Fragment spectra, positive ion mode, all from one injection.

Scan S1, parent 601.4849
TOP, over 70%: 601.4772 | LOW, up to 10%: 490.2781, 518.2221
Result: Ion formula C36H66NaO5+; adduct and structure open. Another ion of the same compound would help confirm this. RT = 6.7 min

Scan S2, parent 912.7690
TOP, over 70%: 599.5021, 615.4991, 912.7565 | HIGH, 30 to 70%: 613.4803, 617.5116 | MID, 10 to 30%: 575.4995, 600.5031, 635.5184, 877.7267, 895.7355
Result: Tentative composition C57H102NO7+. RT = 7.2 min.
Fragment ions: 575.4995 C37H67O4+; 599.5021 C39H67O4+; 613.4803 C39H65O5+; 615.4991 C39H67O5+; 617.5116 C39H69O5+; 877.7267 C57H97O6+ (loss of H2O + NH3); 895.7355 C57H99O7+ (loss of NH3); 912.7565 C57H102NO7+ (precursor)

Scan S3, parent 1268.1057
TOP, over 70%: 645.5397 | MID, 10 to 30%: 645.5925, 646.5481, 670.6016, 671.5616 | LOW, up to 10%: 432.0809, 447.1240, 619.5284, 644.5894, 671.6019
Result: Tentative composition C78H148NaO10+. Another ion of the same compound would help confirm this. Much of the strong signal is not assigned to this ion. RT = 7.2 min

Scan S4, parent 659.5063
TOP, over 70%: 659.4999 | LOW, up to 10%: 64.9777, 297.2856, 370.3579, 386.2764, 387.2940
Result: Tentative composition C39H72KO5+. RT = 7.0 min.
Fragment ions: 64.9777 C2H2K+; 370.3579 C27H46+•; 659.4999 C39H72KO5+ (precursor)

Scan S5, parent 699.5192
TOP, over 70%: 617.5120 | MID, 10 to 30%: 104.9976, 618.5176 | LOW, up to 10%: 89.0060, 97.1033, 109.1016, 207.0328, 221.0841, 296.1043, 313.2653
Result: Low-mass fragments fit 109.1016 C8H13+. No confident formula. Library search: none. RT = 6.9 min

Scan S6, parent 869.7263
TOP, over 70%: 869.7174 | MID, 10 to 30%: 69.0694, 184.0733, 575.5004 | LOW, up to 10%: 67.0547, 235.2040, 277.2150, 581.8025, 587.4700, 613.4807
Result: Low-mass fragments fit 69.0694 C5H9+, 67.0547 C5H7+. No confident formula. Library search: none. RT = 7.3 min

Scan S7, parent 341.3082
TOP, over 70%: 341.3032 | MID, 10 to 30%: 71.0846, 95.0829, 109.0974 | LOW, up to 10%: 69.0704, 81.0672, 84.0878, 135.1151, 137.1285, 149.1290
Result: Ion formula C21H41O3+; adduct and structure open. RT = 7.2 min

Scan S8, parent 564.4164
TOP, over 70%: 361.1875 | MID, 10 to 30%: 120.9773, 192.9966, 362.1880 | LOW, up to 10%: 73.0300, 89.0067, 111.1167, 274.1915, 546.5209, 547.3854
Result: Tentative composition C30H62NO4S2+. Another ion of the same compound would help confirm this. Much of the strong signal is not assigned to this ion. RT = 6.7 min

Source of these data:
MS platform: 6560 Q-TOF LC/MS
Study design: Untargeted LC-HRMS lipidomics platform applied to zebrafish liver tissue.
Preparation in this study: Lipid extraction of zebrafish liver; LC-MS/MS on an Agilent 6560 ion mobility Q-TOF, MS2 acquisition of pooled QC samples.
Run type: pooled QC
Study: Lipidomics of zebrafish liver tissues
